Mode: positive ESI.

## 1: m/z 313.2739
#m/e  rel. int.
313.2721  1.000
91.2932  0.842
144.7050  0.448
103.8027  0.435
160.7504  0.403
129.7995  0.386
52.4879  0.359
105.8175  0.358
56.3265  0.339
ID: Ion formula C19H37O3+; adduct and structure open. May be an in-source fragment. Much of the strong signal is not assigned to this ion.

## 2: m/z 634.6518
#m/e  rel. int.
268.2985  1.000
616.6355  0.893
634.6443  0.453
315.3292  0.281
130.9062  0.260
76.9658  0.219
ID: Tentative formulas, best first: C42H84NO2+, score 0.45.

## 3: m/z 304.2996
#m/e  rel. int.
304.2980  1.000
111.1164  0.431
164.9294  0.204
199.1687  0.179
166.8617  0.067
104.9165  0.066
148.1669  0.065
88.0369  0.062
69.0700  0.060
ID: No annotation.

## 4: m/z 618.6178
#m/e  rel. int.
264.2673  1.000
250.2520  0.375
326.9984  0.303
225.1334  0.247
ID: Tentatively the lipid Cer 41:1;O2 (C41H81NO3, [M+H-H2O]+). (p = 0.58).
Peak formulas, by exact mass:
  250.2520 C17H32N+
  264.2673 C18H34N+

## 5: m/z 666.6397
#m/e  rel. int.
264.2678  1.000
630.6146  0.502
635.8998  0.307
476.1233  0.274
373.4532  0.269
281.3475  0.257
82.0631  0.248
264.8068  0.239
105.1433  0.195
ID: Probably Cer 42:1;O3, C42H83NO4, as [M+H]+.

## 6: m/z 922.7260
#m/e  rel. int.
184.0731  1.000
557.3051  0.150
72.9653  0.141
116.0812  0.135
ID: Probably PC 46:4, C54H100NO8P, as [M+H]+. (p = 0.81).
Peak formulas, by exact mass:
  184.0731 C5H15NO4P+

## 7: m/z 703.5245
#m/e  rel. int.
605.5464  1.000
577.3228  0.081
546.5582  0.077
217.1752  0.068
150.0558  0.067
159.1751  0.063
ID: Probably PA 36:1, C39H75O8P, as [M+H]+. (p = 0.79).
Peak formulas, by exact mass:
  605.5464 C39H73O4+

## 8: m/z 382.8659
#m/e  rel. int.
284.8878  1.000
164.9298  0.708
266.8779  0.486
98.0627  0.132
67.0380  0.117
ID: Reads as inorganic or metal-containing ion. (p = 0.80).

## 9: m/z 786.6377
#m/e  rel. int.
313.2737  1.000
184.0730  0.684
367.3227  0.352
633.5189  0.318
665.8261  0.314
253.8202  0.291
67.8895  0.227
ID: Ion formula probably C45H89NO7P+. Class: Glycerophospholipids. (p = 0.72).
Peak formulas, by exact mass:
  184.0730 C5H15NO4P+
  313.2737 C19H37O3+
  367.3227 C26H41N+•
  633.5189 C36H74O6P+

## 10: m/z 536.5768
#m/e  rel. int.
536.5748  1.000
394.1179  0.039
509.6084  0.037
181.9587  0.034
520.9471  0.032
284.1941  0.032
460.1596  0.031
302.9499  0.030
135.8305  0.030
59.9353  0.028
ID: Reads as inorganic or metal-containing ion. (p = 0.65).

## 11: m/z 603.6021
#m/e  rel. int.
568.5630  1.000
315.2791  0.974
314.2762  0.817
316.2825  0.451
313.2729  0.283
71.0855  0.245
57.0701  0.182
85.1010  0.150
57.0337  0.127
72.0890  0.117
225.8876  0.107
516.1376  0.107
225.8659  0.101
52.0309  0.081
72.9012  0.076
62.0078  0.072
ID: Mass differences fit H2O + NH3 to 568.5630.

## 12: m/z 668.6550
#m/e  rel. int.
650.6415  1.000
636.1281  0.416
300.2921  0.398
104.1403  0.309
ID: C42H86NO4+; most likely C42H85NO4 as [M+H]+. No structure assigned.

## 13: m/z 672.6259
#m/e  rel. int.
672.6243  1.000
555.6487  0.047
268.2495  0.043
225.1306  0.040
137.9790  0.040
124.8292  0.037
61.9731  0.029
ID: Reads as inorganic or metal-containing ion. (p = 0.65).

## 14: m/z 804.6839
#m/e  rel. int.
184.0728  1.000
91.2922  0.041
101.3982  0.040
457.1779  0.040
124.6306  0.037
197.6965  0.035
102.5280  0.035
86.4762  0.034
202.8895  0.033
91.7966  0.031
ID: C46H95NO7P+; most likely C46H94NO7P as [M+H]+. No structure assigned. (p = 0.87).
Peak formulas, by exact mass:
  184.0728 C5H15NO4P+

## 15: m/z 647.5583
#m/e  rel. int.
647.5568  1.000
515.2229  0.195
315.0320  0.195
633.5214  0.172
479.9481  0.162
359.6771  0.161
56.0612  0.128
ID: Ion formula C39H76NaO5+; adduct and structure open. This ion alone may not settle the call.

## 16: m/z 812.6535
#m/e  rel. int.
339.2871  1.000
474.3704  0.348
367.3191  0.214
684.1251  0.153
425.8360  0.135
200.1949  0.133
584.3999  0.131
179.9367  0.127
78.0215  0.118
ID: Probably PE O-42:3, C47H90NO7P, as [M+H]+. (p = 0.72).
Peak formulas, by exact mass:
  339.2871 C21H39O3+
  367.3191 C23H43O3+
  474.3704 C26H53NO4P+

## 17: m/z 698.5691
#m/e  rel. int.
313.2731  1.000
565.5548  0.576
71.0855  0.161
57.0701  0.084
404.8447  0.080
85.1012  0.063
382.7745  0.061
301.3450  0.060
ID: Tentative formulas, best first: C44H76NO5+, score 0.23.

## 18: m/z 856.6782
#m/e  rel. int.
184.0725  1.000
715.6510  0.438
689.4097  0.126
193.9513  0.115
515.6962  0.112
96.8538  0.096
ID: Ion formula probably C49H95NO8P+. Class: Glycerophospholipids. (p = 0.83).
Peak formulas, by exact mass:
  184.0725 C5H15NO4P+

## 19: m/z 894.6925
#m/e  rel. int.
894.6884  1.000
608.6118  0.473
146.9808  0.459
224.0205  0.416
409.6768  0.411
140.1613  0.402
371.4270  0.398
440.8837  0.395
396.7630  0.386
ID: Ion formula C50H98NNaO8P+; adduct and structure open. This ion alone may not settle the call.

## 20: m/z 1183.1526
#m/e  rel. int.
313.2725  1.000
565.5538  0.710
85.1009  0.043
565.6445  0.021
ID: Ion formula probably C74H152NO8+.
Peak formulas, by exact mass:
  85.1009 C6H13+
  313.2725 C19H37O3+

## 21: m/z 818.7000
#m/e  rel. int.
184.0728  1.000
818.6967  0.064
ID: Probably PC O-39:0, C47H96NO7P, as [M+H]+. (p = 0.81).
Peak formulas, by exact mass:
  184.0728 C5H15NO4P+
  818.6967 precursor

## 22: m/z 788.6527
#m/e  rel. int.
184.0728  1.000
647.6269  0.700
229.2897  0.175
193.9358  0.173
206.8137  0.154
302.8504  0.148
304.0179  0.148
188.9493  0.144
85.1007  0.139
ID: Ion formula probably C45H91NO7P+.

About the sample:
Sample origin: Homo sapiens
Acquired on: Thermo Q Exactive Orbitrap
Extract: butanol-methanol 1:1
Genotype: empty vector control
Material: prostate cancer cells
Strain: CWR22res
Run details: chromatography: Reversed phase; Acquity CSH C18 (100 x 2.1mm, 1.7um); condition: CWR22res_EV
Study: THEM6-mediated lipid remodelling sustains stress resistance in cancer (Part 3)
